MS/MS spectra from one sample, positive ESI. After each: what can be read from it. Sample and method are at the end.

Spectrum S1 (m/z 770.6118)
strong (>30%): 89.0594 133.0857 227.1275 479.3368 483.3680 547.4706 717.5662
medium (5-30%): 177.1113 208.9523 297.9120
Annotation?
Fragments with one fitting formula: 133.0857 C6H13O3+, 89.0594 C4H9O2+. Possible markers: 133.0857 (polyethylene glycol unit), 89.0594 (polyethylene glycol unit). No formula scored well. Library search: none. The spectrum may be mixed. It comes off at 334 s. Collision energy 35.

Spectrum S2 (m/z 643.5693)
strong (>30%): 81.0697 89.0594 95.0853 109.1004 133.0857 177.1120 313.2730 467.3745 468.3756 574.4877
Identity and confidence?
Fragments with one fitting formula: 133.0857 C6H13O3+, 109.1004 C8H13+, 95.0853 C7H11+, 89.0594 C4H9O2+, 81.0697 C6H9+. Possible markers: 133.0857 (polyethylene glycol unit), 89.0594 (polyethylene glycol unit). No formula scored well. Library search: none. The spectrum may be mixed. It comes off at 329 s. Collision energy 35.

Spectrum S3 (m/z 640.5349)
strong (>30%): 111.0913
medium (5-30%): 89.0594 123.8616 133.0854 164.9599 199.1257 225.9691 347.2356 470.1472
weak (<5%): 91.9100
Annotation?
Fragments with one fitting formula: 133.0854 C6H13O3+, 111.0913 C6H11N2+, 89.0594 C4H9O2+. No formula scored well. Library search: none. It comes off at 341 s. Collision energy 35.

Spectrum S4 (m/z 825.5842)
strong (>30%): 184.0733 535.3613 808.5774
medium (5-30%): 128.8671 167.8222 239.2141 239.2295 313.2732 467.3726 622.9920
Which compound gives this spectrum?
No formula scored well. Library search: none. The spectrum may be mixed. It comes off at 317 s. Collision energy 35.

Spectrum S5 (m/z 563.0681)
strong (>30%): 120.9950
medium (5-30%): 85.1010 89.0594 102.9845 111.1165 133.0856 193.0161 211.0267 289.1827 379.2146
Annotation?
Fragments with one fitting formula: 133.0856 C6H13O3+, 111.1165 C8H15+, 89.0594 C4H9O2+, 85.1010 C6H13+. No formula scored well. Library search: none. The spectrum may be mixed. It comes off at 346 s. Collision energy 35.

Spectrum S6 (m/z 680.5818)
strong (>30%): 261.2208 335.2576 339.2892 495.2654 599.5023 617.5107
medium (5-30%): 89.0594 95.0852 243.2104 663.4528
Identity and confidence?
Ion C41H78NO6+, likely [M+NH4]+ of C41H74O6; structure open. It comes off at 335 s. Collision energy 35.
Peaks:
  m/z 95.0852 C7H11+
  m/z 243.2104 C18H27+
  m/z 261.2208 C18H29O+
  m/z 335.2576 C21H35O3+
  m/z 339.2892 C21H39O3+
  m/z 599.5023 C39H67O4+ (C2H11NO2 lost)
  m/z 617.5107 C39H69O5+ (C2H9NO lost)

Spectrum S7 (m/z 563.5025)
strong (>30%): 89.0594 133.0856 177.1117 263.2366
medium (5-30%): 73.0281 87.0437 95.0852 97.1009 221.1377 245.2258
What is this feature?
Tentative composition C36H67O4+. The spectrum may be mixed. It comes off at 345 s. Collision energy 35.
Peaks:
  m/z 73.0281 C3H5O2+
  m/z 87.0437 C4H7O2+
  m/z 95.0852 C7H11+
  m/z 97.1009 C7H13+
  m/z 245.2258 C18H29+
  m/z 263.2366 C18H31O+

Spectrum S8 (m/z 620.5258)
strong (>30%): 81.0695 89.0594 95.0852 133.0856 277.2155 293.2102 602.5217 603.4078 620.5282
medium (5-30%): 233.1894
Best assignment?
Fragments with one fitting formula: 133.0856 C6H13O3+, 95.0852 C7H11+, 89.0594 C4H9O2+, 81.0695 C6H9+. Possible markers: 133.0856 (polyethylene glycol unit), 89.0594 (polyethylene glycol unit). No formula scored well. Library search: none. It comes off at 362 s. Collision energy 35.

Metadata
MS platform: Obitrap ID-X Tribrid
Run details: run type: pooled QC; method: reversed-phase C18, positive ESI, lipidomics; material: Bone
Dataset: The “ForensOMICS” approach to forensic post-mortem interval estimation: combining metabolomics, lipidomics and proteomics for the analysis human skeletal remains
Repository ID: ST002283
